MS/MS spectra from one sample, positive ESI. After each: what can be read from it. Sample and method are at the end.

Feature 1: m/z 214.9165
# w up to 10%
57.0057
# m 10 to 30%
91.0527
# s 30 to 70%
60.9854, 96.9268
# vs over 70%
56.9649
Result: Reads as inorganic or metal-containing ion. tR 2.2 min.

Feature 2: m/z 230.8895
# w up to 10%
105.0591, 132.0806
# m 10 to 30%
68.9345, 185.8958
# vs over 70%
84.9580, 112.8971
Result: Reads as inorganic or metal-containing ion. This scan alone may not settle the call. tR 2.2 min.

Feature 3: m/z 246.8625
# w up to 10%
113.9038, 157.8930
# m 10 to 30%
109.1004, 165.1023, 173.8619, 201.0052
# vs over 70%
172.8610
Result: Reads as inorganic or metal-containing ion. This scan alone may not settle the call. tR 2.2 min.

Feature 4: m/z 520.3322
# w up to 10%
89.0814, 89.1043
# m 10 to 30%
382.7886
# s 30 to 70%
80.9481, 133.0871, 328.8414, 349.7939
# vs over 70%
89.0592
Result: [M+NH4]+ of C22H46O12, probably undecaethylene glycol, OCCOCCOCCOCCOCCOCCOCCOCCOCCOCCOCCO. Some main peaks are unassigned, so the spectrum may be mixed. tR 2.2 min.

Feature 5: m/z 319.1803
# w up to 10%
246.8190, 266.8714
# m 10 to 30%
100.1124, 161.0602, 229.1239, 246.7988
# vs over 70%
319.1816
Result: Tentative composition C21H23N2O+. This scan alone may not settle the call. tR 2.3 min.

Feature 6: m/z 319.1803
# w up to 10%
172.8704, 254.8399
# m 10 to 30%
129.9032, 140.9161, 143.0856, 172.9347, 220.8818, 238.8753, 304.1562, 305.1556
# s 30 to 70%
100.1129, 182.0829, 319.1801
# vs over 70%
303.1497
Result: Tentative composition C21H23N2O+. This scan alone may not settle the call. tR 2.3 min.
Annotated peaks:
  319.1801: C21H23N2O+ precursor
  304.1562: C20H20N2O+•
  303.1497: C20H19N2O+ (loss of CH4)
  182.0829: C12H10N2+•
  143.0856: C11H11+ (loss of C10H12N2O)
  100.1129: C6H14N+

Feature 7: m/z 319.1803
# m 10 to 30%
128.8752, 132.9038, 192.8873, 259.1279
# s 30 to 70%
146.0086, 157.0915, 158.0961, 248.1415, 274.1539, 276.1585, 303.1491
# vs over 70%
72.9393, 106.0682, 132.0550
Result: Tentative composition C21H23N2O+. This scan alone may not settle the call. Some main peaks are unassigned, so the spectrum may be mixed. tR 2.3 min.

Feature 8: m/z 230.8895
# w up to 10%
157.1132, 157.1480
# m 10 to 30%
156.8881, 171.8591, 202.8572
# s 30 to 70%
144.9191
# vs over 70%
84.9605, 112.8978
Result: Reads as inorganic or metal-containing ion. This scan alone may not settle the call. tR 2.3 min.

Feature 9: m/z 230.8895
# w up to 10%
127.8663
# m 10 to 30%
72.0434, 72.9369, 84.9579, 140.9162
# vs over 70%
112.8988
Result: Reads as inorganic or metal-containing ion. tR 2.3 min.

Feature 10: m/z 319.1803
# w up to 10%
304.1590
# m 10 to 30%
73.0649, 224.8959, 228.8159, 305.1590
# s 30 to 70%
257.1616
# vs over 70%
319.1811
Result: Tentative composition C21H23N2O+. This scan alone may not settle the call. tR 2.3 min.

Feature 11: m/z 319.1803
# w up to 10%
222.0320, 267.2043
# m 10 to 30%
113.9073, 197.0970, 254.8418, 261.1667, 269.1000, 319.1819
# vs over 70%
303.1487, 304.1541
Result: Tentative composition C21H23N2O+. tR 2.3 min.

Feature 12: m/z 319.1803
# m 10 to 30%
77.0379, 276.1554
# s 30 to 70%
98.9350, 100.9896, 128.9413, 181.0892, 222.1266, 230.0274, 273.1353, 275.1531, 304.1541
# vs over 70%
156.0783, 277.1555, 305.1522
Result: Tentative composition C21H23N2O+. This scan alone may not settle the call. Some main peaks are unassigned, so the spectrum may be mixed. tR 2.3 min.

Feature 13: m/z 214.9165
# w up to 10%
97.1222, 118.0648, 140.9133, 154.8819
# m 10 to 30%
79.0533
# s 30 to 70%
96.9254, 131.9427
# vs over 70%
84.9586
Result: Reads as inorganic or metal-containing ion. tR 2.3 min.

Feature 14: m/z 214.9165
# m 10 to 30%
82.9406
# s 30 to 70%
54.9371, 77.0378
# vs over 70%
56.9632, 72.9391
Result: Reads as inorganic or metal-containing ion. tR 2.3 min.

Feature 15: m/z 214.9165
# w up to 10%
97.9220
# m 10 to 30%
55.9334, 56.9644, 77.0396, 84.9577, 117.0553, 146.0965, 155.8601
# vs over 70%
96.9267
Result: Reads as inorganic or metal-containing ion. tR 2.3 min.

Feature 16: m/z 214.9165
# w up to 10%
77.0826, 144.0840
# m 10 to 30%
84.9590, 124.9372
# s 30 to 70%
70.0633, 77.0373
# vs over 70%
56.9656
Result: Reads as inorganic or metal-containing ion. This scan alone may not settle the call. tR 2.3 min.

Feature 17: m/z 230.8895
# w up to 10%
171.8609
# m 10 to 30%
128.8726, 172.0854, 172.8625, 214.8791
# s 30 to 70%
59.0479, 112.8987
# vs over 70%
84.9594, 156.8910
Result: Reads as inorganic or metal-containing ion. tR 2.3 min.

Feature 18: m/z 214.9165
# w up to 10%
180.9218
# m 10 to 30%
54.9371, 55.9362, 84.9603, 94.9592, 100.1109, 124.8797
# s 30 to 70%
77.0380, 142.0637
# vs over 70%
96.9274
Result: Reads as inorganic or metal-containing ion. tR 2.3 min.

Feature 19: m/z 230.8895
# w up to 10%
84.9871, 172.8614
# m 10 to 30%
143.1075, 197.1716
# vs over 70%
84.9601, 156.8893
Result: Reads as inorganic or metal-containing ion. tR 2.3 min.

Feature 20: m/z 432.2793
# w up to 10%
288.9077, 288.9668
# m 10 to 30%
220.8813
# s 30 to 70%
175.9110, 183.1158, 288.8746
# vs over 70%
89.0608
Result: Tentative composition C18H42NO10+. This scan alone may not settle the call. tR 2.3 min.

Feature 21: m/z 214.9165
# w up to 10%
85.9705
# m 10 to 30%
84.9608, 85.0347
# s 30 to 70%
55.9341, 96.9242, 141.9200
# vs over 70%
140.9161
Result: Reads as inorganic or metal-containing ion. tR 2.4 min.

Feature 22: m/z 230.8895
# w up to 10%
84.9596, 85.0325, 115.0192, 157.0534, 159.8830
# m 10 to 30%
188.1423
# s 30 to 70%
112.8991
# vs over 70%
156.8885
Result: Reads as inorganic or metal-containing ion. This scan alone may not settle the call. tR 2.4 min.

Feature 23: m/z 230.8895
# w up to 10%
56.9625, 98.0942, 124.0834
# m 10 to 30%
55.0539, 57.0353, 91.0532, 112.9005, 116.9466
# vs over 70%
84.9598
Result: Reads as inorganic or metal-containing ion. This scan alone may not settle the call. tR 2.4 min.

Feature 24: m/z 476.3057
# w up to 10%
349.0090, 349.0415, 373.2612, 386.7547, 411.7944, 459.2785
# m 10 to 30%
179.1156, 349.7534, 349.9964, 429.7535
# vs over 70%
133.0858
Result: Tentative composition C20H46NO11+. tR 2.4 min.
Annotated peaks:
  459.2785: C20H43O11+ (loss of NH3)
  133.0858: C6H13O3+

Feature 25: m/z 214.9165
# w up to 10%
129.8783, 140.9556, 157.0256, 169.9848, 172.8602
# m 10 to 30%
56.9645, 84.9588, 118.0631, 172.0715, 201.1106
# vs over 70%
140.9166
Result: Reads as inorganic or metal-containing ion. tR 2.4 min.

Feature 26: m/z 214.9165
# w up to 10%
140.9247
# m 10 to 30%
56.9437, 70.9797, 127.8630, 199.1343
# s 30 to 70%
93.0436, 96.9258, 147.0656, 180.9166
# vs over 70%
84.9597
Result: Reads as inorganic or metal-containing ion. tR 2.4 min.

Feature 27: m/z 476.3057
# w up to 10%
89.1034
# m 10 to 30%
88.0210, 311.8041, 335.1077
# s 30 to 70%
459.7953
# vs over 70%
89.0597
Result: [M+NH4]+ of C20H42O11, probably decaethylene glycol, OCCOCCOCCOCCOCCOCCOCCOCCOCCOCCO. tR 2.4 min.
Annotated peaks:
  89.0597: C4H9O2+ (piece *CCOCCO)
Structure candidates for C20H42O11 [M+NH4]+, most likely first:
  decaethylene glycol, OCCOCCOCCOCCOCCOCCOCCOCCOCCOCCO (0.80)
  none of these (0.20)

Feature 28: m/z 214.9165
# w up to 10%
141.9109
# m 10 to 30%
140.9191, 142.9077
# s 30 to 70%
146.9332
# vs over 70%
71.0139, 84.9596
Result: Reads as inorganic or metal-containing ion. tR 2.4 min.

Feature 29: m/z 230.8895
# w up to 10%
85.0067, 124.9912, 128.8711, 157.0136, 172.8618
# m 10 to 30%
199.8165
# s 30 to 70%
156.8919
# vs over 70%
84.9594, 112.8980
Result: Reads as inorganic or metal-containing ion. tR 2.4 min.

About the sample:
Acquired on: 6545 Q-TOF LC/MS
Run type: blank
Study: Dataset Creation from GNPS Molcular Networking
